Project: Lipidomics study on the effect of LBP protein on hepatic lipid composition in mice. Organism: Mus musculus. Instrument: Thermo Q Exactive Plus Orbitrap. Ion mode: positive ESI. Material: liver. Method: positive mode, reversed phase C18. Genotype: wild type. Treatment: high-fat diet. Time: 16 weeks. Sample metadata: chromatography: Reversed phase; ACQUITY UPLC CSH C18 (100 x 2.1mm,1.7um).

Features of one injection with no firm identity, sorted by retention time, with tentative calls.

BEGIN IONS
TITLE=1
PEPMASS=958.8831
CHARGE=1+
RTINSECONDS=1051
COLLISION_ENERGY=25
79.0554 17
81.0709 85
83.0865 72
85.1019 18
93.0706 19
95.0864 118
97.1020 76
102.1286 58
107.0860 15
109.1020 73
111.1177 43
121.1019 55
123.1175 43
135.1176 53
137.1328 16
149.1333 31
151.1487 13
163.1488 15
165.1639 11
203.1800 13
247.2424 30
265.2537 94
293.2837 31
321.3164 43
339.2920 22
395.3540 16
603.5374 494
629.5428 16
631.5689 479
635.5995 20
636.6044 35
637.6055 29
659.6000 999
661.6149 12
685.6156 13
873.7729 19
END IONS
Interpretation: Composition C61H116NO6+; not identified further. Likely class: Glycerolipids. Confidence 1.00.
Fragment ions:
- m/z 81.0709 C6H9+
- m/z 83.0865 C6H11+
- m/z 95.0864 C7H11+
- m/z 97.1020 C7H13+
- m/z 109.1020 C8H13+
- m/z 111.1177 C8H15+
- m/z 121.1019 C9H13+
- m/z 123.1175 C9H15+
- m/z 135.1176 C10H15+
- m/z 603.5374 C39H71O4+
- m/z 631.5689 C41H75O4+

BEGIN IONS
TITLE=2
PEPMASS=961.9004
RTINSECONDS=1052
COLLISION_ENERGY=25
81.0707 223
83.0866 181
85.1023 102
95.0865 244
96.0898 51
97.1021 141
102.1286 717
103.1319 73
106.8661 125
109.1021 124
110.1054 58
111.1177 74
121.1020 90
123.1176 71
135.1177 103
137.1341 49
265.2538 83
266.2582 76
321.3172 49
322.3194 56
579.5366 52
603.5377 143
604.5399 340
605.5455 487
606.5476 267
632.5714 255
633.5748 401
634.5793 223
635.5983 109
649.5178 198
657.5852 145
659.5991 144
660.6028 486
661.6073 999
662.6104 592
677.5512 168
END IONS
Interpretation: Tentative composition C61H118NO6+. The selected precursor is its M+1 isotope peak.

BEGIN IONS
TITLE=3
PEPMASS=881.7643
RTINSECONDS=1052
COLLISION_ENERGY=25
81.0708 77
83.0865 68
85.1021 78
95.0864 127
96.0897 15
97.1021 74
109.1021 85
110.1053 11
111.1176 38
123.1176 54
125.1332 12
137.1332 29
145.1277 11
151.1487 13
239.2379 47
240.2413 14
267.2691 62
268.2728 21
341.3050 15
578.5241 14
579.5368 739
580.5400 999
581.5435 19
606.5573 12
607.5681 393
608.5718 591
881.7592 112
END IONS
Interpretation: Tentative composition C55H102NaO6+. This ion alone may not settle the call. The spectrum may be mixed.

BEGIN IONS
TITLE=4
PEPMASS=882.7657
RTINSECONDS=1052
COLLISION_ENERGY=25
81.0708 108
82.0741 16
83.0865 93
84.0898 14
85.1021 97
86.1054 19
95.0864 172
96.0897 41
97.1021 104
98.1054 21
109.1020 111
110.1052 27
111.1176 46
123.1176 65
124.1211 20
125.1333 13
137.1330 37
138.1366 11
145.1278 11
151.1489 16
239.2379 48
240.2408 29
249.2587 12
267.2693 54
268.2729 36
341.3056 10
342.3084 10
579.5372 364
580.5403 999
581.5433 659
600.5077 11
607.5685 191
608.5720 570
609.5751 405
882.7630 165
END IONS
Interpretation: Composition C55H102NaO6+; not identified further. The selected precursor is its M+1 isotope peak. The spectrum may be mixed.

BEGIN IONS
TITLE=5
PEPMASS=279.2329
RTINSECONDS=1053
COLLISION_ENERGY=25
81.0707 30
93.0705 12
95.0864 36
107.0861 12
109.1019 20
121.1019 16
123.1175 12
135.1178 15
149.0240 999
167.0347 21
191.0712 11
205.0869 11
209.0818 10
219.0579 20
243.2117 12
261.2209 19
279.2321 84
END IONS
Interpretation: Composition C18H31O2+; not identified further. A better scan would help confirm this. Some main peaks are unassigned, so the spectrum may be mixed. The spectrum may be mixed.

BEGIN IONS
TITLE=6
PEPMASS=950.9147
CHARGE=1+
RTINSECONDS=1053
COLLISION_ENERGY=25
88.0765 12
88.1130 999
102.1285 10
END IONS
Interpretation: Tentative composition C60H120NO6+. Confidence 0.82.

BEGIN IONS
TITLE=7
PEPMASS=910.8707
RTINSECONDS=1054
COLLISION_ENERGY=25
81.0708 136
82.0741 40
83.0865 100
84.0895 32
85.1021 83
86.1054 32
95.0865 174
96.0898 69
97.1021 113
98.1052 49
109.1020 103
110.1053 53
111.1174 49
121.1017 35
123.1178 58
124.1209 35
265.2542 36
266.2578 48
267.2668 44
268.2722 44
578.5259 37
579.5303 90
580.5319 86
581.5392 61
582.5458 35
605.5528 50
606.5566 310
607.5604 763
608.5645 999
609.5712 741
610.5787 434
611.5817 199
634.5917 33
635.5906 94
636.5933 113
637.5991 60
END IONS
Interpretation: Composition C57H114NO6+; not identified further. The selected precursor is its M+2 isotope peak. Confidence 0.91.

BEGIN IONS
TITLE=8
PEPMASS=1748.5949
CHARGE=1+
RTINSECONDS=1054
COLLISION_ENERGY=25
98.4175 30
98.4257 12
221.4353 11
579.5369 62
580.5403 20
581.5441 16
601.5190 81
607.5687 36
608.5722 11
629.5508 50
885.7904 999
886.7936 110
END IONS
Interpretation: Tentative composition C110H212NaO12+. This ion alone may not settle the call. Some main peaks are unassigned, so the spectrum may be mixed.

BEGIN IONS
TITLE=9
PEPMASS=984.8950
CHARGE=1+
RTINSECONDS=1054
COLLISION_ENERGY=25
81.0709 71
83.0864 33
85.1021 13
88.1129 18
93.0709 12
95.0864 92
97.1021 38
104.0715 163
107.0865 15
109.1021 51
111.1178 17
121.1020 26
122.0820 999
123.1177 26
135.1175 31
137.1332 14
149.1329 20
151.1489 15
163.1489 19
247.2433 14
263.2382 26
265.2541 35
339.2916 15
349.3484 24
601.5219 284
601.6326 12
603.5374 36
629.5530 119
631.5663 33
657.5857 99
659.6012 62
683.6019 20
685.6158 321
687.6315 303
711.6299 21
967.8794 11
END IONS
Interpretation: Composition C63H118NO6+; not identified further. A better scan would help confirm this. Confidence 0.93.
Fragment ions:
- m/z 81.0709 C6H9+
- m/z 95.0864 C7H11+
- m/z 109.1021 C8H13+
- m/z 601.5219 C39H69O4+
- m/z 657.5857 C43H77O4+
- m/z 659.6012 C43H79O4+

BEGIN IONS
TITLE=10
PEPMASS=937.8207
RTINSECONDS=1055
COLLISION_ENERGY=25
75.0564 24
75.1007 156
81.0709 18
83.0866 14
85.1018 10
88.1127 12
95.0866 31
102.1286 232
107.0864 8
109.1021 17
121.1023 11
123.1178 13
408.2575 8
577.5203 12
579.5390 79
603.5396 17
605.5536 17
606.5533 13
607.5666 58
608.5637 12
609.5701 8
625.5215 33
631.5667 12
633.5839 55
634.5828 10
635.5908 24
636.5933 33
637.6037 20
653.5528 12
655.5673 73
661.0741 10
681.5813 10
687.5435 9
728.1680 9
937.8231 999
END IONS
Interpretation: Tentative composition C59H110NaO6+. A better scan would help confirm this. The spectrum may be mixed.

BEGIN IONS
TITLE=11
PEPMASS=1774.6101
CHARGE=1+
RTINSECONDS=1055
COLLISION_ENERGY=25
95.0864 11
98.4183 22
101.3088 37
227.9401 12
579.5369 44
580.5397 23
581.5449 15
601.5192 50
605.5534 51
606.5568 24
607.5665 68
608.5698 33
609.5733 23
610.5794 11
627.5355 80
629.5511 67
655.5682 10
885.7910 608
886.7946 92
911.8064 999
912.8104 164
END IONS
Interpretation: Tentative composition C114H213O12+. This ion alone may not settle the call. Some main peaks are unassigned, so the spectrum may be mixed.

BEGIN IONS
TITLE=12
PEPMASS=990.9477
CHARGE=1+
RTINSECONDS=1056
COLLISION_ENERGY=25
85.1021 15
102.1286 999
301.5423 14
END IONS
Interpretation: Tentative composition C63H124NO6+. Confidence 0.57.

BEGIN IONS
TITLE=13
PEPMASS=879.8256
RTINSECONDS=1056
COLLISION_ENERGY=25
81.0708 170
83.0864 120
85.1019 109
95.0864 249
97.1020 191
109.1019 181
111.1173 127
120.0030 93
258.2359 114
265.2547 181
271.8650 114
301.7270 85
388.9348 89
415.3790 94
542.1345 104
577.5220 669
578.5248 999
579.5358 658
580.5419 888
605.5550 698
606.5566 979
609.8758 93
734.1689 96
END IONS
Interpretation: Composition C55H108NO6+; not identified further. The selected precursor is its M+1 isotope peak.

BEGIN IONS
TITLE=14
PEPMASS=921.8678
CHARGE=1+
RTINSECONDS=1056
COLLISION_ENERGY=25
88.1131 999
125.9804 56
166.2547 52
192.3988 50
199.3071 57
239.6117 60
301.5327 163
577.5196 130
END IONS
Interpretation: Tentative composition C58H114NO6+. The selected precursor is its M+1 isotope peak. Confidence 0.78.

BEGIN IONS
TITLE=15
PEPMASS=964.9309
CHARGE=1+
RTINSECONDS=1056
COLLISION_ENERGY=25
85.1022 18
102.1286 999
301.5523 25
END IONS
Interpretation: Tentative composition C61H122NO6+. A better scan would help confirm this. Confidence 0.84.
